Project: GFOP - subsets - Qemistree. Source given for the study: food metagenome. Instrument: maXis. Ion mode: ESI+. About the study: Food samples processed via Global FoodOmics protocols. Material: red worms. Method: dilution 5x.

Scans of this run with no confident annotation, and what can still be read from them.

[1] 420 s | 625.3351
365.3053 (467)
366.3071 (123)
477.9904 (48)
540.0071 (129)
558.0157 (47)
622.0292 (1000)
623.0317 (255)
Composition C29H54O12P+; not identified further. This ion alone may not settle the call. Some main peaks are unassigned, so the spectrum may be mixed.

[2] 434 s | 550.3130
184.0732 (1000) "C5H15NO4P+"
185.0789 (63)
365.3075 (405)
366.3138 (115)
509.2709 (100)
Best ion formula, uncertain: C26H49NO9P+. (p = 0.90)

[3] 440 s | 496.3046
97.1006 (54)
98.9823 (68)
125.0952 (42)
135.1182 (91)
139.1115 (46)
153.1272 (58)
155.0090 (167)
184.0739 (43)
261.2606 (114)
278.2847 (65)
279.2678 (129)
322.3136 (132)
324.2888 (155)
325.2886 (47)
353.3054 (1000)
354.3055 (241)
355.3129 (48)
Fragments with one fitting formula: 97.1006 C7H13+. Ranked ion formulas (unconfirmed): C23H47NO8P+ 0.26. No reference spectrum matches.
